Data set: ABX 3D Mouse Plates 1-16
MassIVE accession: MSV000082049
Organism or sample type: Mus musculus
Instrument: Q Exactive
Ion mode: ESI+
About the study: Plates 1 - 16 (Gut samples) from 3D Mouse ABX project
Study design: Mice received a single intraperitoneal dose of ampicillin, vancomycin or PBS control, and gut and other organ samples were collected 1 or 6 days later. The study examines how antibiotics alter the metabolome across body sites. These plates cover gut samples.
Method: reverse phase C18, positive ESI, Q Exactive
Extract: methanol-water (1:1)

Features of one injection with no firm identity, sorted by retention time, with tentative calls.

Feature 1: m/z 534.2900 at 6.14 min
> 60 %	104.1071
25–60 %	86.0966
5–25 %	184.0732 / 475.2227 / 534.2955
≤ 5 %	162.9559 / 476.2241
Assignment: Ranked ion formulas (unconfirmed): C25H44NO11+ (score 0.13, explains 55%). Fragments with one fitting formula: 104.1071 C5H14NO+, 86.0966 C5H12N+.

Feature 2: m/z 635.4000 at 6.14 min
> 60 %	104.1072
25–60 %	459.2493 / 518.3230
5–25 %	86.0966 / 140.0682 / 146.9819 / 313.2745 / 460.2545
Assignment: Fragments with one fitting formula: 104.1072 C5H14NO+, 86.0966 C5H12N+.

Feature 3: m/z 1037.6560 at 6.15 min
> 60 %	104.1071 [C5H14NO+]
25–60 %	86.0967 [C5H12N+]
5–25 %	70.0656 [C4H8N+] / 84.0809 [C5H10N+] / 129.1022 [C6H13N2O+] / 146.9820 [C2H5NaO4P+] / 459.2493 / 483.2486 / 518.3209 / 542.3226
Assignment: Tentatively the lipid LPC 17:1 or its isomer PC O-17:1 (C25H50NO7P, [2M+Na]+). This ion alone may not settle the call. Confidence 0.63.
